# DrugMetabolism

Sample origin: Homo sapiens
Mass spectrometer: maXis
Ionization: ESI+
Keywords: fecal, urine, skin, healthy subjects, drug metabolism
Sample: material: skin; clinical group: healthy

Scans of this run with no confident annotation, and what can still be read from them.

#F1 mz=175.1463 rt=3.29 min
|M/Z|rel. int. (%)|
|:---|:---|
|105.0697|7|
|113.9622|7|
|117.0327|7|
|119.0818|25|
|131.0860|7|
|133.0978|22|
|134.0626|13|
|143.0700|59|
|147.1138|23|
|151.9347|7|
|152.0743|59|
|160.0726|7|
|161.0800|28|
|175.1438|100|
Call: Precursor loses C2H4 to 147.1138, C3H6 to 133.0978. Low-mass fragments fit 105.0697 C8H9+.

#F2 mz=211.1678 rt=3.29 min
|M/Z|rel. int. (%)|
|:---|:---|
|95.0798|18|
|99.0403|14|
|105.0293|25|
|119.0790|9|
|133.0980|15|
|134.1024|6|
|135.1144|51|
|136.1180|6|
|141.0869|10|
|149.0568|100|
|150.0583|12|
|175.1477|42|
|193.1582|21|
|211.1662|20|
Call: The ion is C13H23O2+. This scan alone may not settle the call. Some main peaks are unassigned, so the spectrum may be mixed.

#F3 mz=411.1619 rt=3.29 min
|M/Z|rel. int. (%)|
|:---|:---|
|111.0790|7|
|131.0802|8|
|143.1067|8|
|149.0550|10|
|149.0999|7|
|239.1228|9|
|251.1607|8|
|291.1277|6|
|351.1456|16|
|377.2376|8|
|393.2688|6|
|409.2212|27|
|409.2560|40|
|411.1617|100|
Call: Tentative composition C18H28NaO9+. This scan alone may not settle the call.

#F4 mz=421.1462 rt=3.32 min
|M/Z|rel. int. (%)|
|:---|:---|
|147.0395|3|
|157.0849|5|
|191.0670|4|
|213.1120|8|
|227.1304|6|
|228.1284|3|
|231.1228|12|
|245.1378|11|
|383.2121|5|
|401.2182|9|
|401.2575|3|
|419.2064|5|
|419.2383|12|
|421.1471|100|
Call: The ion is C19H26NaO9+. This ion alone may not settle the call.

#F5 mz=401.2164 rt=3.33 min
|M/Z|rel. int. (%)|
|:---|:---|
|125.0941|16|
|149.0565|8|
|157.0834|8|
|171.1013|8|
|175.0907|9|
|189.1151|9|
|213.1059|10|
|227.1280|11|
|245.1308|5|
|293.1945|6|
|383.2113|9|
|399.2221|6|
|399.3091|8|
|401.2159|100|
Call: Tentative composition C20H33O8+. This ion alone may not settle the call.

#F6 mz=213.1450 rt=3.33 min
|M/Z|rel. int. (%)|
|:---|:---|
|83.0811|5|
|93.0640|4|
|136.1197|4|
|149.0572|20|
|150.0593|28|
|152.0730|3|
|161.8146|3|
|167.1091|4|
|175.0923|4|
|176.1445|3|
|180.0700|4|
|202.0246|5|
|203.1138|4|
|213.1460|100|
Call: Not annotated.

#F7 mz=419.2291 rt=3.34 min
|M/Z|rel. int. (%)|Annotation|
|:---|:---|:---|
|125.0926|10||
|149.0592|8|C9H9O2+|
|157.0829|10||
|175.0929|7||
|189.1105|13|C9H17O4+|
|213.1106|46|C11H17O4+|
|214.1161|7||
|227.1268|67|C12H19O4+|
|231.1222|32|C11H19O5+|
|245.1371|40|C12H21O5+|
|383.2062|21|C20H31O7+|
|384.2071|7||
|401.2171|100|C20H33O8+|
|402.2178|10||
Call: Tentative composition C20H35O9+.

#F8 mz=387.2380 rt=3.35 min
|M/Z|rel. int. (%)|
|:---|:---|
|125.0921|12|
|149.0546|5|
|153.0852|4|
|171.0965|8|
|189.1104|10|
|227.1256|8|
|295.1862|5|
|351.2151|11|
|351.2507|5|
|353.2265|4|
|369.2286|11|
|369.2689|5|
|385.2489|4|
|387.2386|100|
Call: The ion is C20H35O7+. This ion alone may not settle the call.

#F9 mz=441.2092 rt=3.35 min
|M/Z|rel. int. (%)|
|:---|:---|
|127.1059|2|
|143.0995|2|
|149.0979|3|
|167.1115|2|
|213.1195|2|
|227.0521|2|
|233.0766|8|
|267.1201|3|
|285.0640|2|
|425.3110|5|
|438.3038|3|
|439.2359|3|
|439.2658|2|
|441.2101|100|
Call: The ion is C20H34NaO9+. This scan alone may not settle the call.

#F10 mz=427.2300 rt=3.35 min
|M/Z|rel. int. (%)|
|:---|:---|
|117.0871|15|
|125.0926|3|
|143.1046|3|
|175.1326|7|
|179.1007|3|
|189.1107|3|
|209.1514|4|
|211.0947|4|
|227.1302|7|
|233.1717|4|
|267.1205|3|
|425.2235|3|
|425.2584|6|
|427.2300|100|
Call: The ion is C20H36NaO8+. This ion alone may not settle the call.

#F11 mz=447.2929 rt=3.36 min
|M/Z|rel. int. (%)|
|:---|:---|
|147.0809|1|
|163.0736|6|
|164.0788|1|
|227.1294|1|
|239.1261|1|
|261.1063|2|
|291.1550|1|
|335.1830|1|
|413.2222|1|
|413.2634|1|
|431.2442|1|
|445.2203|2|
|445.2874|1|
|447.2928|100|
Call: Tentative composition C21H44NaO8+. This ion alone may not settle the call.

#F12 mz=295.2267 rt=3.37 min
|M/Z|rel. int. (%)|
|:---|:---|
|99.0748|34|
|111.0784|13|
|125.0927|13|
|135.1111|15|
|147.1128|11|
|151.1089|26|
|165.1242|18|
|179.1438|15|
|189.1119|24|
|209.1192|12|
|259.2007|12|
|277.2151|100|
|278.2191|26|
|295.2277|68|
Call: The ion is C18H31O3+.

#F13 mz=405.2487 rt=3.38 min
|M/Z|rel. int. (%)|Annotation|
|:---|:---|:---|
|125.0932|11||
|143.1031|4||
|171.0995|12|C9H15O3+|
|189.1112|20|C9H17O4+|
|217.1426|26|C11H21O4+|
|227.1261|16|C12H19O4+|
|245.1376|30|C12H21O5+|
|369.2278|25|C20H33O6+|
|370.2301|4||
|387.2388|100|C20H35O7+|
|388.2401|17||
|389.2431|3||
Call: Tentative composition C20H37O8+.

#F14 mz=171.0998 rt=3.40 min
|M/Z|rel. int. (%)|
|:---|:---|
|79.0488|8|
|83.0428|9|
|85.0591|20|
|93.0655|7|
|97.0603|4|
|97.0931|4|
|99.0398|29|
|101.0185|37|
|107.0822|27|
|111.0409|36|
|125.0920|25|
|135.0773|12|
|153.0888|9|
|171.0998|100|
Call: The ion is C9H15O3+. This scan alone may not settle the call. Some main peaks are unassigned, so the spectrum may be mixed.

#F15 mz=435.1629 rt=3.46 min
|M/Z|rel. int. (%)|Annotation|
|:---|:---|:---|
|125.0927|5|C6H14NaO+|
|171.0987|5|C7H16NaO3+|
|189.1097|6|C9H17O4+|
|227.1273|33|C12H19O4+|
|228.1314|3||
|245.1373|20||
|246.1393|3||
|397.2217|11||
|398.2216|2||
|415.2325|31||
|416.2374|7||
|433.2195|3||
|433.2527|3||
|435.1625|100|C20H28NaO9+ (precursor)|
Call: Tentative composition C20H28NaO9+. This scan alone may not settle the call. Confidence 0.75.
